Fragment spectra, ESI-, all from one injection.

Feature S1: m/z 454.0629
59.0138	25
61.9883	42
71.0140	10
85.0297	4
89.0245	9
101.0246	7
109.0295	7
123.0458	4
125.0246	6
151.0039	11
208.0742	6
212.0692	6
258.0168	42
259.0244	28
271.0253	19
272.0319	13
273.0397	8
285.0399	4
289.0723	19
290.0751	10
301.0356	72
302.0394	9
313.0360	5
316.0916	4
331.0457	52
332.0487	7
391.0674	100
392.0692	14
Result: Small ions: 125.0246 C6H5O3-, 109.0295 C6H5O2-, 101.0246 C4H5O3-, 89.0245 C3H5O3-, 71.0140 C3H3O2-, 59.0138 C2H3O2-. Collision energy 27.5.

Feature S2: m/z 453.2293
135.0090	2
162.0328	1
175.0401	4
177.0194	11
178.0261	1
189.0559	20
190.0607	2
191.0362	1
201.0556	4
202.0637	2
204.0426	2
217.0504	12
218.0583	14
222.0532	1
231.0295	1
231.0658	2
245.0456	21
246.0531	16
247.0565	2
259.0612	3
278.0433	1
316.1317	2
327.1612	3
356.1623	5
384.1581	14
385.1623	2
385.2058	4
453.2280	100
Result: Ranked ion formulas (unconfirmed): C27H33O6- (93% of fragment height). Collision energy 27.5.

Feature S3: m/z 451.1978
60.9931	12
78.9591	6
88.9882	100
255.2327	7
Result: Ion formula probably C23H31O9-. Collision energy 27.5.
Annotated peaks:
88.9882 = C2HO4-
60.9931 = CHO3-

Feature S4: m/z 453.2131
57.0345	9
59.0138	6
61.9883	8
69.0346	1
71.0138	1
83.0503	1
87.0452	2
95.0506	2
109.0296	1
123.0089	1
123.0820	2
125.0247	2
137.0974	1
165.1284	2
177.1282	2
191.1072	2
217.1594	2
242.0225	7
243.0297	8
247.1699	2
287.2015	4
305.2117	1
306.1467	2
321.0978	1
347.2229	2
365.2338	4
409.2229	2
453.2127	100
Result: Ion formula probably C23H33O9-. Collision energy 27.5.
Annotated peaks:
453.2127 = precursor
409.2229 = C22H33O7- loss of CO2
365.2338 = C21H33O5- loss of C2O4
347.2229 = C21H31O4- loss of C2H2O5
321.0978 = C16H17O7- loss of C7H16O2
306.1467 = C17H22O5-•
305.2117 = C19H29O3- loss of C4H4O6
287.2015 = C19H27O2- loss of C4H6O7
247.1699 = C16H23O2-
243.0297 = C13H7O5-
217.1594 = C15H21O-
191.1072 = C12H15O2-
177.1282 = C12H17O-
165.1284 = C11H17O-
137.0974 = C9H13O-
125.0247 = C6H5O3-
123.0820 = C8H11O-
109.0296 = C6H5O2-
95.0506 = C6H7O-
87.0452 = C4H7O2-
83.0503 = C5H7O-
71.0138 = C3H3O2-
69.0346 = C4H5O-
59.0138 = C2H3O2-
57.0345 = C3H5O-

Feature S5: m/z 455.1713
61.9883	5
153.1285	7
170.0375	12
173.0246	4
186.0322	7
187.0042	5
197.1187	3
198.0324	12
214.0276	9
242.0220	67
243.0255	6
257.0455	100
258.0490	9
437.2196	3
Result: Small ions: 153.1285 C10H17O-. Collision energy 27.5.

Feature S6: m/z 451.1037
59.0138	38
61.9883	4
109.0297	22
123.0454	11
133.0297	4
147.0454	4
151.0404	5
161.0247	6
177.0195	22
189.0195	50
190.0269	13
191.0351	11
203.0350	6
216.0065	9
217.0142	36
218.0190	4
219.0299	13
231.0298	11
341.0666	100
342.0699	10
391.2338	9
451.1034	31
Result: C24H19O9-; most likely C24H20O9 as [M-H]-. No structure assigned. Class: Flavonoids. Collision energy 27.5.
Annotated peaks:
451.1034 = precursor
341.0666 = C18H13O7- loss of C6H6O2
231.0298 = C12H7O5-
219.0299 = C11H7O5-
203.0350 = C11H7O4-
191.0351 = C10H7O4-
190.0269 = C10H6O4-•
177.0195 = C9H5O4-
161.0247 = C9H5O3-
151.0404 = C8H7O3-
123.0454 = C7H7O2-
109.0297 = C6H5O2-
59.0138 = C2H3O2-
Ranked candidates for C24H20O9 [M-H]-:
Cinchonain-Ib, O=C1CC(c2ccc(O)c(O)c2)c2c(cc(O)c3c2OC(c2ccc(O)c(O)c2)C(O)C3)O1 (0.30)
cinchonain Id, O=C1CC(c2ccc(O)c(O)c2)c2c(O)cc3c(c2O1)CC(O)C(c1ccc(O)c(O)c1)O3 (0.21)
O=C1CC(c2ccc(O)c(O)c2)c2c(cc3c(c2O)CC(O)C(c2ccc(O)c(O)c2)O3)O1 (0.05)
not listed (0.44)

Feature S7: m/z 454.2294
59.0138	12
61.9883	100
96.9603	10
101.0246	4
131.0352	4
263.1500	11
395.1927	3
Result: Ranked ion formulas (unconfirmed): C19H36NO11- (84% of fragment height); C20H40NO6S2- (92% of fragment height). If C19H36NO11-: fragment formulas: 263.1500 C12H23O6-, 131.0352 C5H7O4-, 101.0246 C4H5O3-, 59.0138 C2H3O2-. Collision energy 27.5.

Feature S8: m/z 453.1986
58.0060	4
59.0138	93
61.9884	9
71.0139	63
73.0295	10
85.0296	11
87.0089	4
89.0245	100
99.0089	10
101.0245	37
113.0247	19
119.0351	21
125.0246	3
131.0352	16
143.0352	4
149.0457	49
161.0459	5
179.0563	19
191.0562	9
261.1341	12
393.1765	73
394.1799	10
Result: [M+CH3COO]- of C17H30O10; a weak lead is 3-Hexenylvicianoside, CCC=CCCOC1OC(COC2OCC(O)C(O)C2O)C(O)C(O)C1O or something close to it. Class: Fatty Acyls. Collision energy 27.5.
Annotated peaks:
393.1765 = C17H29O10- loss of C2H4O2
261.1341 = C12H21O6- loss of C7H12O6
191.0562 = C7H11O6-
179.0563 = C6H11O6-
161.0459 = C6H9O5-
149.0457 = C5H9O5-
131.0352 = C5H7O4-
119.0351 = C4H7O4-
113.0247 = C5H5O3-
101.0245 = C4H5O3-
99.0089 = C4H3O3-
89.0245 = C3H5O3-
85.0296 = C4H5O2-
73.0295 = C3H5O2-
71.0139 = C3H3O2-
59.0138 = C2H3O2-

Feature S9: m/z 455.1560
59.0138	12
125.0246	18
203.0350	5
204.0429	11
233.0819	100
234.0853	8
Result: Ion formula probably C21H27O11-. Collision energy 27.5.
Annotated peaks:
233.0819 = C13H13O4-
204.0429 = C11H8O4-•
203.0350 = C11H7O4-
125.0246 = C6H5O3-
59.0138 = C2H3O2-
Ranked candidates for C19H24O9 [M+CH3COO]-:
CCC(C)c1cc(=O)c2c(O)cc(OC3OC(CO)C(O)C(O)C3O)cc2o1 (0.18)
not listed (0.82)

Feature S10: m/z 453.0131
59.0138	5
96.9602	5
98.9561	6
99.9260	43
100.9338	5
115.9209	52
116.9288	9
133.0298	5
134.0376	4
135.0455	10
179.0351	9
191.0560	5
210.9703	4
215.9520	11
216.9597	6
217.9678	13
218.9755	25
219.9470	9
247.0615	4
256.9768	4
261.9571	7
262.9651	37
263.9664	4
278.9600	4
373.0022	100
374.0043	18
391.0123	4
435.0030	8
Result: Reads as inorganic or metal-containing ion. Collision energy 27.5.

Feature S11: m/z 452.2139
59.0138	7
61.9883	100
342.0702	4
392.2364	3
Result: Small ions: 59.0138 C2H3O2-. Ranked ion formulas (unconfirmed): C19H34NO11- (73% of fragment height). Collision energy 27.5.

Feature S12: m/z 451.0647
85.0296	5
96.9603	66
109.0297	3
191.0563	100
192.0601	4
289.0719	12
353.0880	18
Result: Precursor loses H3PO4 to 353.0880. Ranked ion formulas (unconfirmed): C24H16FO6S- (91% of fragment height). Collision energy 27.5.

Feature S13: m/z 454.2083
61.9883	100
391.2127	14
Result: Ranked ion formulas (unconfirmed): C22H32NO9- (93% of fragment height). Collision energy 27.5.

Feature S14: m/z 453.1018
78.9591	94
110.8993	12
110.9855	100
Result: C13H26O15P-; most likely C13H27O15P as [M-H]-. No structure assigned. Collision energy 27.5.
Annotated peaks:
110.9855 = CH4O4P-
78.9591 = O3P-

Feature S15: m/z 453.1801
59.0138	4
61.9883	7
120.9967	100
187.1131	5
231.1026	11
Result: Ranked ion formulas (unconfirmed): C20H29N4O6S- (95% of fragment height). Collision energy 27.5.

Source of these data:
Species named by the depositors: Hypericum longistylum
Mass spectrometer: Q Exactive
Project: Reference metabolome of Hypericum longistylum, several tissues, redundant spectra removed
